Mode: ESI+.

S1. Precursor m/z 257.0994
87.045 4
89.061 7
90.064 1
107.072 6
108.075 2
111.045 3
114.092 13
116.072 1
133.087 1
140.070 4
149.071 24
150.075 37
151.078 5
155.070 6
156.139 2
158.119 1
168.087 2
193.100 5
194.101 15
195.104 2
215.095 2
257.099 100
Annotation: The ion is C10H18NaO6+. This ion alone may not settle the call. Observed at 1.5 min.

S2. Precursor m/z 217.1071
83.050 8 C5H7O+ loss of C5H10O4
87.045 2
89.060 5 C4H9O2+ loss of C6H8O3
101.060 6 C5H9O2+ loss of C5H8O3
111.044 48 C6H7O2+ loss of C4H10O3
112.048 3
114.092 100
115.095 7
127.075 3
129.055 12 C6H9O3+ loss of C4H8O2
155.070 57
156.074 7
173.081 34
174.084 4
193.097 2
194.943 8
199.097 3
217.107 43 precursor
Annotation: Tentative composition C10H17O5+. Likely class: Carboxylic acids and derivatives. Observed at 1.2 min.

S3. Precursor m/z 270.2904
100.112 3
103.076 2
108.068 3
114.092 9
114.128 3
123.092 61
124.095 4
149.071 5
156.175 100 C10H22N+ loss of C6H14N2
157.178 12
Annotation: Tentative composition C16H36N3+. Observed at 1.6 min.

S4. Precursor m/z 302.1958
81.071 3
84.082 5 C5H10N+
89.061 3
101.061 2
102.092 80 C5H12NO+
103.096 3
114.092 100 C6H12NO+ loss of C9H16O4
115.096 7
123.117 20 C9H15+ loss of C6H13NO5
128.108 5 C7H14NO+ loss of C8H14O4
147.115 3
155.072 8
158.118 36 C8H16NO2+ loss of C7H12O3
170.156 7 C10H20NO+ loss of C5H8O4
172.100 9
172.135 10 C9H18NO2+ loss of C6H10O3
208.885 3
226.897 10
257.190 3
259.722 2
280.870 3
302.196 59 precursor
Annotation: Tentatively CC1(C)CC(OC(=O)CCC(=O)O)CC(C)(C)N1CCO (C15H27NO5, [M+H]+). This scan alone may not settle the call. Observed at 1.1 min.
Chance of each structure for C15H27NO5 [M+H]+: 0.59 CC1(C)CC(OC(=O)CCC(=O)O)CC(C)(C)N1CCO; 0.04 CC1(C)CC(O)CC(C)(C)N1CCOC(=O)CCC(=O)O; 0.03 CCON1C(C)(C)CC(OC(=O)CCC(=O)O)CC1(C)C; 0.03 CC(O)N1C(C)(C)CC(OC(=O)CCC(=O)O)CC1(C)C; 0.31 other

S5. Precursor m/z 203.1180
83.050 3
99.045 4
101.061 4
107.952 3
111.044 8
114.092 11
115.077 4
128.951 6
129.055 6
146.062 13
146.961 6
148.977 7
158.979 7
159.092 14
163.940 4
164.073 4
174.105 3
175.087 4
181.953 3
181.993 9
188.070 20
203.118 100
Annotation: Tentative composition C12H15N2O+. Observed at 1.2 min.

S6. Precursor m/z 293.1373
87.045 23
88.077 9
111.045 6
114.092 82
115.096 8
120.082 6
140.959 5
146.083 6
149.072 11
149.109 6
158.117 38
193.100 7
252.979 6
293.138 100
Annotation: Fragments with one fitting formula: 120.082 C8H10N+, 88.077 C4H10NO+, 87.045 C4H7O2+. No confident formula. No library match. Observed at 1.3 min.

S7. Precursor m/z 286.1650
84.082 3
89.061 2
100.077 6 C5H10NO+ loss of C9H14O4
112.077 8 C6H10NO+ loss of C8H14O4
114.092 100 C6H12NO+ loss of C8H12O4
115.096 4
128.072 3
155.072 3
156.104 18 C8H14NO2+ loss of C6H10O3
156.175 17 C10H22N+ loss of C4H2O5
158.117 25 C8H16NO2+ loss of C6H8O3
159.123 3
175.007 3
201.996 3
203.025 5
218.998 3
245.987 9
259.169 2
260.995 3
263.909 5
263.995 3
286.169 4 precursor
Annotation: Tentative composition C14H24NO5+. This ion alone may not settle the call. Observed at 1.1 min.

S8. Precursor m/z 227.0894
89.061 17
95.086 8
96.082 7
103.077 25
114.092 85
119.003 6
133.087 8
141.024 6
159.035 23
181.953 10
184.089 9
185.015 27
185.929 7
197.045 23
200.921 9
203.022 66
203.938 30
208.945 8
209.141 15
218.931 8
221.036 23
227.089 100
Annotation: Tentative composition C10H12N4NaO+. This ion alone may not settle the call. Observed at 1.5 min.

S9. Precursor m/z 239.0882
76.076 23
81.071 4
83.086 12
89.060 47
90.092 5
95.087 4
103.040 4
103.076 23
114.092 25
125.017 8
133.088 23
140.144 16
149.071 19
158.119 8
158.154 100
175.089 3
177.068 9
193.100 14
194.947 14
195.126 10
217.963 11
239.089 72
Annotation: Tentative composition C10H16NaO5+. This ion alone may not settle the call. Much of the strong signal is not assigned to this ion. Observed at 1.4 min.

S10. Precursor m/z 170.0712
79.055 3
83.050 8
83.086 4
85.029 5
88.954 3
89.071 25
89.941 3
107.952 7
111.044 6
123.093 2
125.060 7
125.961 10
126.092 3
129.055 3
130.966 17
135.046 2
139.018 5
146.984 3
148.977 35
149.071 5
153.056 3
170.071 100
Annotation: Fragments with one fitting formula: 89.071 C3H9N2O+, 79.055 C6H7+. No confident formula. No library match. Observed at 1.4 min.

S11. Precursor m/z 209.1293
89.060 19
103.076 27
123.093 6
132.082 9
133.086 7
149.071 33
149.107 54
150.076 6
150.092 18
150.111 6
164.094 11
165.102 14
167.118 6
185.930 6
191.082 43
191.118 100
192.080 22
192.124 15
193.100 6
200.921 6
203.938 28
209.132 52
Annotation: Losses from the precursor: H2O to 191.118, C2H4O2 to 149.107. Fragments with one fitting formula: 123.093 C7H11N2+, 89.060 C4H9O2+. Possible markers: 89.060 (polyethylene glycol unit). No confident formula. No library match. Observed at 1.4 min.

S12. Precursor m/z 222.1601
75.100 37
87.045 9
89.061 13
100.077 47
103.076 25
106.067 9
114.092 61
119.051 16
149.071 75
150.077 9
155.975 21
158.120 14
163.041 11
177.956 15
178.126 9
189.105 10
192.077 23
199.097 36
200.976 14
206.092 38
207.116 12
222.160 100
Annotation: Likely formula C12H19N3O ([M+H]+, ion C12H20N3O+). Observed at 1.4 min.

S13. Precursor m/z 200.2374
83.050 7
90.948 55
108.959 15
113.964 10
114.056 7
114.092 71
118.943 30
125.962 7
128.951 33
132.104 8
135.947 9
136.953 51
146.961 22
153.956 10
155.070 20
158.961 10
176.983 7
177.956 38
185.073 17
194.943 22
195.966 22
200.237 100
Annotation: Tentative composition C13H30N+. Much of the strong signal is not assigned to this ion. Observed at 1.3 min.

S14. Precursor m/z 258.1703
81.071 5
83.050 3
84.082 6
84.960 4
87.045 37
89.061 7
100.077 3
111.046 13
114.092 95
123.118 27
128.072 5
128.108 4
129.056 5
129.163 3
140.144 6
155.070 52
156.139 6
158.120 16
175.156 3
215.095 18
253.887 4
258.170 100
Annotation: Ranked ion formulas (unconfirmed): C13H24NO4+ (82% of fragment height). If C13H24NO4+: assigned ions: 156.139 C9H18NO+, 140.144 C9H18N+, 129.056 C6H9O3+, 128.108 C7H14NO+, 128.072 C6H10NO2+, 123.118 C9H15+, 114.092 C6H12NO+, 111.046 C6H7O2+, 89.061 C4H9O2+, 87.045 C4H7O2+, 84.082 C5H10N+, 81.071 C6H9+. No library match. Observed at 1.2 min.

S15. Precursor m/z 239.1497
76.077 3
89.060 100 C4H9O2+ loss of C6H14O4
90.064 5
95.087 5 C7H11+ loss of C3H12O6
98.062 6
103.040 6 C4H7O3+ loss of C6H16O3
103.076 21 C5H11O2+ loss of C5H12O4
114.092 61
125.017 3
130.983 3
133.086 40 C6H13O3+ loss of C4H10O3
134.091 6
149.071 16
158.118 26
158.154 25
193.097 10
194.946 5
195.125 8
197.029 19
217.963 3
218.001 3
222.089 3
Annotation: Tentatively pentaethylene glycol, OCCOCCOCCOCCOCCO (C10H22O6, [M+H]+). Observed at 1.1 min.
Chance of each structure for C10H22O6 [M+H]+: 0.64 pentaethylene glycol, OCCOCCOCCOCCOCCO; 0.36 other

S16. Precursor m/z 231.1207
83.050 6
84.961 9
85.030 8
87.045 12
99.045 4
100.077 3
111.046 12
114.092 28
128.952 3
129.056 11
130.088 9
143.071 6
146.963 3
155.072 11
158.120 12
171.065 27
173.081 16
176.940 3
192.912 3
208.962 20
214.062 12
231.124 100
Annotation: Tentative composition C9H20NaO5+. This scan alone may not settle the call. Observed at 1.2 min.

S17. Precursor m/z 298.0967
87.045 2
88.041 2
89.060 27
103.040 3
103.077 7 C5H11O2+ loss of C6H5N5OS
107.071 8 C4H11O3+ loss of C7H5N5S
114.093 10 C6H12NO+ loss of C5H4N4O2S
123.093 13 C7H11N2+ loss of C4H5N3O3S
133.088 13
136.062 100 C5H6N5+ protonated adenine
137.067 2
149.071 13 C8H9N2O+ loss of C3H7N3O2S
151.088 5 C8H11N2O+ loss of C3H5N3O2S
158.119 4
175.089 11
177.114 2
192.078 3
193.097 41 C10H13N2O2+ loss of CH3N3OS
237.127 8
283.180 10
298.101 2 precursor
Annotation: Likely 5'-methylthioadenosine, CSCC1OC(n2cnc3c(N)ncnc32)C(O)C1O (C11H15N5O3S, [M+H]+). Observed at 1.3 min.
Chance of each structure for C11H15N5O3S [M+H]+: 0.71 5'-methylthioadenosine, CSCC1OC(n2cnc3c(N)ncnc32)C(O)C1O; 0.29 other

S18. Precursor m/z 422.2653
114.092 34 C6H12NO+
120.046 3
134.061 3
146.090 3
158.118 73 C8H16NO2+
159.123 6
175.088 3
178.086 100 C10H12NO2+
179.092 14
190.053 3
204.784 3
216.078 3
245.186 20 C12H25N2O3+ loss of C10H11NO2
246.195 3
422.268 23 precursor
Annotation: Tentative composition C22H36N3O5+. Observed at 1.3 min.

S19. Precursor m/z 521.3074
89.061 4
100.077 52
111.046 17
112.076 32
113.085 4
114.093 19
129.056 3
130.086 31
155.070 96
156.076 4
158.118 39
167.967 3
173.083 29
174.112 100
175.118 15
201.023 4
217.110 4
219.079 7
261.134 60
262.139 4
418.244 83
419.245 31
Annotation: Fragments with one fitting formula: 114.093 C6H12NO+, 111.046 C6H7O2+, 100.077 C5H10NO+. No confident formula. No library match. Observed at 1.5 min.

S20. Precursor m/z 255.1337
89.060 27 C4H9O2+ loss of C8H10N2O2
107.071 18 C4H11O3+ loss of C8H8N2O
114.092 3
121.076 4 C7H9N2+ loss of C5H10O4
133.086 7 C6H13O3+ loss of C6H6N2O
149.071 100 C8H9N2O+ loss of C4H10O3
150.075 10
167.081 4
193.097 36 C10H13N2O2+ loss of C2H6O2
194.101 5
213.922 3
239.148 6
Annotation: [M+H]+ of C12H18N2O4; a weak lead is Cc1ccc(NC(=O)OCCOCCO)cc1N or something close to it. Likely class: Benzene and substituted derivatives. Observed at 1.2 min.
Chance of each structure for C12H18N2O4 [M+H]+: 0.39 Cc1ccc(NC(=O)OCCOCCO)cc1N; 0.21 Cc1ccc(N)cc1NC(=O)OCCOCCO; 0.15 Cc1c(N)cccc1NC(=O)OCCOCCO; 0.25 other

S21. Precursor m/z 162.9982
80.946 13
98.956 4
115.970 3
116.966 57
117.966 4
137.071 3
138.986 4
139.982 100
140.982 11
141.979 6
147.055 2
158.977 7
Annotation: Likely inorganic or metal-containing ion. Observed at 1.4 min.

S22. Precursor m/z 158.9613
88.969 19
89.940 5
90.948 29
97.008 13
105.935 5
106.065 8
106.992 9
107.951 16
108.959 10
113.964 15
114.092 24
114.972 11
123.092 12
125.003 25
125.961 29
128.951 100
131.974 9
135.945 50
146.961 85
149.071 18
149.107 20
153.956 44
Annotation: Likely inorganic or metal-containing ion. Observed at 1.2 min.

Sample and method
Organism or sample type: Homo sapiens
Instrument: Q Exactive
Preparation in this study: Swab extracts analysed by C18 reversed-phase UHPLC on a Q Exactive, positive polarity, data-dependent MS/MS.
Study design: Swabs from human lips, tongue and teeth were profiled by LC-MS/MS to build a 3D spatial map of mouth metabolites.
Material: mouth swab
Method: C18 RP-UHPLC, Q Exactive, positive mode
Title: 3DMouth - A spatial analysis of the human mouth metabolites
